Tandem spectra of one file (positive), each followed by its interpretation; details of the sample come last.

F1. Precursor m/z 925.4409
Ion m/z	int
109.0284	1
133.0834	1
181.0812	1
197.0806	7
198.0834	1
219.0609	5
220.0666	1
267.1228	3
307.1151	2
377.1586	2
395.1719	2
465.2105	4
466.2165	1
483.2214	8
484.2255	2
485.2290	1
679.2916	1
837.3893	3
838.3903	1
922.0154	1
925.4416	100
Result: Tentatively CC(C)C(=O)OCC1OC(OC2C(COC(=O)C(C)C)OC(OC(=O)C(C)C)C(OC(=O)C(C)C)C2OC(=O)C(C)C)C(OC(=O)C(C)C)C(OC(=O)C(C)C)C1OC(=O)C(C)C or a related isomer (C44H70O19, [M+Na]+). Likely class: Organooxygen compounds. RT = 529 s.
Assigned peaks: 925.4416: C44H70NaO19+ precursor | 377.1586: C20H25O7+ | 267.1228: C14H19O5+ | 219.0609: C10H12NaO4+ | 197.0806: C10H13O4+ | 181.0812: C8H14NaO3+ | 109.0284: C6H5O2+
Possible structures for C44H70O19 [M+Na]+ (probability): CC(C)C(=O)OCC1OC(OC2(COC(=O)C(C)C)OC(COC(=O)C(C)C)C(OC(=O)C(C)C)C2OC(=O)C(C)C)C(OC(=O)C(C)C)C(OC(=O)C(C)C)C1OC(=O)C(C)C (24%) | CCCC(=O)OCC1OC(OC2C(COC(=O)CCC)OC(COC(=O)CCC)(OC(=O)CCC)C2OC(=O)CCC)C(OC(=O)CCC)C(OC(=O)CCC)C1OC(=O)CCC (11%) | CC(C)C(=O)OCC1OC(OC2C(COC(=O)C(C)C)OC(OC(=O)C(C)C)C(OC(=O)C(C)C)C2OC(=O)C(C)C)C(OC(=O)C(C)C)C(OC(=O)C(C)C)C1OC(=O)C(C)C (8%) | CC(C)C(=O)OCC1OC(OC2OC(COC(=O)C(C)C)C(OC(=O)C(C)C)C(OC(=O)C(C)C)C2OC(=O)C(C)C)C(OC(=O)C(C)C)C(OC(=O)C(C)C)C1OC(=O)C(C)C (7%) | CCCC(=O)OCC1OC(OC2(COC(=O)CCC)OC(COC(=O)CCC)C(OC(=O)CCC)C2OC(=O)CCC)C(OC(=O)CCC)C(OC(=O)CCC)C1OC(=O)CCC (7%) | not listed (43%)

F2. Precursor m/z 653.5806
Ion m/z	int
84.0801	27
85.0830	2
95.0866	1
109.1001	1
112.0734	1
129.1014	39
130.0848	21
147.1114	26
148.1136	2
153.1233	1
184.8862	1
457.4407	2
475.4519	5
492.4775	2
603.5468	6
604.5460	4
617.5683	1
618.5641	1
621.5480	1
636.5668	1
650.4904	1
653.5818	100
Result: C39H77N2O5+; most likely C39H76N2O5 as [M+H]+. No structure assigned. RT = 538 s.
Assigned peaks: 653.5818: C39H77N2O5+ precursor | 603.5468: C38H71N2O3+ loss of CH6O2 | 492.4775: C32H62NO2+ | 475.4519: C32H59O2+ | 147.1114: C6H15N2O2+ | 130.0848: C6H12NO2+ | 129.1014: C6H13N2O+ | 84.0801: C5H10N+
Possible structures for C39H76N2O5 [M+H]+ (probability): COC(=O)CCCCCCCCCCCCCCCCCCCCCCCCCCCCCCC(=O)NC(CCCCN)C(=O)O (in silico) (10%) | not listed (90%)

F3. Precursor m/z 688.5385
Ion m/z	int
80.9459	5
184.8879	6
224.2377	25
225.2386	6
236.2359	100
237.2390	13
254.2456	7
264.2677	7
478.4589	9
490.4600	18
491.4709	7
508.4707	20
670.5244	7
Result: A weak lead: HexCer 32:1;O3, C38H73NO9, [M+H]+. RT = 538 s.
Assigned peaks: 670.5244: C38H72NO8+ loss of H2O | 508.4707: C32H62NO3+ | 490.4600: C32H60NO2+ | 478.4589: C31H60NO2+ | 264.2677: C18H34N+ | 254.2456: C16H32NO+ | 236.2359: C16H30N+ | 224.2377: C15H30N+

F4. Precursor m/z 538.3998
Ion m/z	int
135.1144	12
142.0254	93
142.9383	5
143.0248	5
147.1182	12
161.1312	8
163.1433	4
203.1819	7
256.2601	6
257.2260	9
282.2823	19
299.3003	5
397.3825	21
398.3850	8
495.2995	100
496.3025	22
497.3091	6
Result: Ion formula probably C31H57NO4P+. Much of the strong signal is not assigned to this ion. RT = 541 s

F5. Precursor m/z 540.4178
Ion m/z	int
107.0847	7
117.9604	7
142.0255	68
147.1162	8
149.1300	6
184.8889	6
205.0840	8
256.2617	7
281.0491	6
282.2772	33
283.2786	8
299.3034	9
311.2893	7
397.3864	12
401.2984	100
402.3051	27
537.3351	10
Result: Ion formula probably C31H59NO4P+. A better scan would help confirm this. Much of the strong signal is not assigned to this ion. RT = 555 s

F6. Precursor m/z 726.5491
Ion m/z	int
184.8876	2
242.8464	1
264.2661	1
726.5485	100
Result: Composition C39H77NNaO9+; not identified further. This ion alone may not settle the call. RT = 559 s

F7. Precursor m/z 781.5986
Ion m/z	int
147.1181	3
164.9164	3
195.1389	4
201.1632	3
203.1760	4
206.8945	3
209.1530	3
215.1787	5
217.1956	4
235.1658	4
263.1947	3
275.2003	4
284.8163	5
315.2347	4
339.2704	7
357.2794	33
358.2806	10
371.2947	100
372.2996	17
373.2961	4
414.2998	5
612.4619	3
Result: C49H81O7+; most likely C49H80O7 as [M+H]+. No structure assigned. Likely class: Steroids and steroid derivatives. RT = 576 s.
Assigned peaks: 371.2947: C25H39O2+ | 357.2794: C24H37O2+ | 275.2003: C18H27O2+ | 217.1956: C16H25+ | 215.1787: C16H23+
Possible structures for C49H80O7 [M+H]+ (probability): COC(=O)CCC(C)C1CCC2C3C(O)CC4CC(OC(=O)CCC(C)C5CCC6C7C(O)CC8CC(O)CCC8(C)C7CCC56C)CCC4(C)C3CCC12C (in silico) (7%) | CCCC(C)C1CCC2C3C(C(=O)OC4CCC5(C)C(CCC6C5CC(O)C5(C)C(C(C)CCC(=O)O)CCC65)C4)CC4CC(O)CCC4(C)C3CC(O)C12C (4%) | CC(CCC(=O)OC1CCC2(C)C(C1)CC(O)C1C2CCC2(C)C1CCC2(C)C(C)CCC(=O)O)C1CCC2C3C(O)CC4CC(O)CCC4(C)C3CCC12C (3%) | not listed (86%)

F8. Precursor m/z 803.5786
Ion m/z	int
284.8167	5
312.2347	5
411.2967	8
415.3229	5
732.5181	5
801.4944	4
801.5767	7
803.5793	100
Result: Composition C49H80NaO7+; not identified further. This ion alone may not settle the call. RT = 576 s

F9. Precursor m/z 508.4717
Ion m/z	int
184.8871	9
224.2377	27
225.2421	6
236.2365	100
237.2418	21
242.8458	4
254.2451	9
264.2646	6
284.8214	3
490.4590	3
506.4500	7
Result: A weak lead: Cer 32:2;O2, C32H61NO3, [M+H]+. RT = 579 s.
Assigned peaks: 264.2646: C18H34N+ | 254.2451: C16H32NO+ | 236.2365: C16H30N+ | 224.2377: C15H30N+

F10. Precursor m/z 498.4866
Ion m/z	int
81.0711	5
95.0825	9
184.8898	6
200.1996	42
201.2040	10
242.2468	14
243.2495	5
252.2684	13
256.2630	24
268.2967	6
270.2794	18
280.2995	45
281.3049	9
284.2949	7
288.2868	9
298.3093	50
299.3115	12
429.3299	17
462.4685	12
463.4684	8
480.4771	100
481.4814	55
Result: A weak lead: Cer 31:0;O2, C31H63NO3, [M+H]+. RT = 591 s.
Assigned peaks: 480.4771: C31H62NO2+ loss of H2O | 298.3093: C19H40NO+ | 288.2868: C17H38NO2+ | 284.2949: C18H38NO+ | 280.2995: C19H38N+ | 270.2794: C17H36NO+ | 268.2967: C18H38N+ | 256.2630: C16H34NO+ | 252.2684: C17H34N+ | 242.2468: C15H32NO+ | 200.1996: C12H26NO+

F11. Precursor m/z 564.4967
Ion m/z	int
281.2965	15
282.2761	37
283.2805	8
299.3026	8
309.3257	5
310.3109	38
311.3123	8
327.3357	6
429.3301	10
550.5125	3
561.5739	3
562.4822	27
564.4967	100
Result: Composition C33H67NNaO4+; not identified further. This ion alone may not settle the call. RT = 591 s

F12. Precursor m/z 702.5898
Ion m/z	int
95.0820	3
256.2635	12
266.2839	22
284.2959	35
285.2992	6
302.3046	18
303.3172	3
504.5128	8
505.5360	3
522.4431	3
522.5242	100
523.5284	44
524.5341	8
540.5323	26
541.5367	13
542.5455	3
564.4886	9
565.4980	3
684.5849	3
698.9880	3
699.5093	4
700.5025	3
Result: A weak lead: HexCer 34:0;O2, C40H79NO8, [M+H]+. RT = 592 s.
Assigned peaks: 540.5323: C34H70NO3+ | 522.5242: C34H68NO2+ | 504.5128: C34H66NO+ | 302.3046: C18H40NO2+ | 266.2839: C18H36N+ | 256.2635: C16H34NO+

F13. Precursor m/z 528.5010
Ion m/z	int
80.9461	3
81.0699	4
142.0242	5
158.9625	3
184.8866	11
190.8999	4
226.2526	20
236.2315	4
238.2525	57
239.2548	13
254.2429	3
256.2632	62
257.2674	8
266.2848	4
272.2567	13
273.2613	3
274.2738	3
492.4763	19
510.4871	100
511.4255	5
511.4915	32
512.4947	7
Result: A weak lead: Cer 32:0;O3, C32H65NO4, [M+H]+. RT = 593 s.
Assigned peaks: 510.4871: C32H64NO3+ loss of H2O | 492.4763: C32H62NO2+ loss of 2 H2O | 272.2567: C16H34NO2+ | 256.2632: C16H34NO+ | 238.2525: C16H32N+ | 226.2526: C15H32N+ | 81.0699: C6H9+

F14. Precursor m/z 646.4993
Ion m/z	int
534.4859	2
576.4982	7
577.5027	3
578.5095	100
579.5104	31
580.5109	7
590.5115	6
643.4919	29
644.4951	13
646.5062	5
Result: Likely inorganic or metal-containing ion. A better scan would help confirm this. RT = 607 s

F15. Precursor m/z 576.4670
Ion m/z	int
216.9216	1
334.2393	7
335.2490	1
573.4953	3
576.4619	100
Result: Tentatively Sulfobacin B, CC(C)CCCCCCCCCCCC(=O)NC(CS(=O)(=O)O)C(O)CCCCCCCCCCCC(C)C or a related isomer (C32H65NO5S, [M+H]+). RT = 612 s.
Assigned peaks: 576.4619: C32H66NO5S+ precursor | 334.2393: C17H36NO3S+
Possible structures for C32H65NO5S [M+H]+ (probability): Sulfobacin B, CC(C)CCCCCCCCCCCC(=O)NC(CS(=O)(=O)O)C(O)CCCCCCCCCCCC(C)C (65%) | not listed (35%)

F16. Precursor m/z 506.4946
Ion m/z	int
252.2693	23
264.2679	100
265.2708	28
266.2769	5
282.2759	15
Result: A weak lead: Cer 33:1;O2, C33H65NO3, [M+H-H2O]+. RT = 612 s.
Assigned peaks: 282.2759: C18H36NO+ | 264.2679: C18H34N+ | 252.2693: C17H34N+

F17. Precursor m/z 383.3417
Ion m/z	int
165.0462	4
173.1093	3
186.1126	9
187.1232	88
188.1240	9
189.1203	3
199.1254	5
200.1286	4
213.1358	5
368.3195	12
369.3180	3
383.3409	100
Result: Ion formula probably C26H43N2+. RT = 624 s.
Assigned peaks: 383.3409: C26H43N2+ precursor | 213.1358: C14H17N2+ | 187.1232: C12H15N2+

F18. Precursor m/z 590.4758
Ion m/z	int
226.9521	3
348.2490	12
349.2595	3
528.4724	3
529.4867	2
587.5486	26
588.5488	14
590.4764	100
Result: Ion formula probably C34H65NNaO5+. RT = 628 s

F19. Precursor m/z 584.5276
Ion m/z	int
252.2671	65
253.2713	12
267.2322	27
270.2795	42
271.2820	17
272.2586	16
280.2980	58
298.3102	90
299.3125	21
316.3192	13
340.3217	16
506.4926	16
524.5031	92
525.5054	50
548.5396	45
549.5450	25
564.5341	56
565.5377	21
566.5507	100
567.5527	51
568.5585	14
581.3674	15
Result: Ion formula probably C35H70NO5+. RT = 631 s.
Assigned peaks: 524.5031: C33H66NO3+ loss of C2H4O2 | 506.4926: C33H64NO2+ loss of C2H6O3 | 340.3217: C21H42NO2+ | 316.3192: C19H42NO2+ | 298.3102: C19H40NO+ | 280.2980: C19H38N+ | 272.2586: C16H34NO2+ | 270.2795: C17H36NO+ | 267.2322: C17H31O2+ | 252.2671: C17H34N+

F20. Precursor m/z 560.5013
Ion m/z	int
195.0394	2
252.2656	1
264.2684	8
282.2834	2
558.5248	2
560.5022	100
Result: Probably Cer 34:1;O2, C34H67NO3, as [M+Na]+. This ion alone may not settle the call. RT = 636 s.
Assigned peaks: 560.5022: C34H67NNaO3+ precursor | 264.2684: C18H34N+ | 252.2656: C17H34N+

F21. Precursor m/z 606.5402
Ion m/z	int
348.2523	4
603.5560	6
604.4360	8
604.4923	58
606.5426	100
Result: Composition C36H73NNaO4+; not identified further. This ion alone may not settle the call. RT = 640 s

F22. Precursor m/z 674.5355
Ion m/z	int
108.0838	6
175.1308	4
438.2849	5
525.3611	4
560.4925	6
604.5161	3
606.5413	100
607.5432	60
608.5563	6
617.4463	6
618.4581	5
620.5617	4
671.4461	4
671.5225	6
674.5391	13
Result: Likely inorganic or metal-containing ion. RT = 641 s

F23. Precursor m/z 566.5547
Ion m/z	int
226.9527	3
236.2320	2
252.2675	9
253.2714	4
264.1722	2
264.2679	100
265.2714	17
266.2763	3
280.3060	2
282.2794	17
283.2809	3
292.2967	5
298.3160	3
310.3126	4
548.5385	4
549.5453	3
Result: A weak lead: Cer 36:1;O2, C36H71NO3, [M+H]+. RT = 675 s.
Assigned peaks: 292.2967: C20H38N+ | 282.2794: C18H36NO+ | 264.2679: C18H34N+ | 252.2675: C17H34N+

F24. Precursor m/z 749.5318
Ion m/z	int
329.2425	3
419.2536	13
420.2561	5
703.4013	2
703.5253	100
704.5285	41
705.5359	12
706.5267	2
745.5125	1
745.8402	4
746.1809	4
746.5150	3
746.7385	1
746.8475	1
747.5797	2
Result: Precursor loses CO2 to 705.5359, CH2O2 to 703.5253. Ranked ion formulas (unconfirmed): C42H73N2O9+ (71% of fragment height). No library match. RT = 687 s

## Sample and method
Sample origin: Homo sapiens
Mass spectrometer: maXis
Preparation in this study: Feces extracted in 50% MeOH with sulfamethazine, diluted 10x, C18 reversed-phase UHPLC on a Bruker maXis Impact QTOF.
This injection: material: feces; extract: 50% methanol; method: C18 RP-UHPLC, Bruker maXis Impact; clinical group: HIV infection with opioid and methamphetamine addiction; treatment: no buffer
Study: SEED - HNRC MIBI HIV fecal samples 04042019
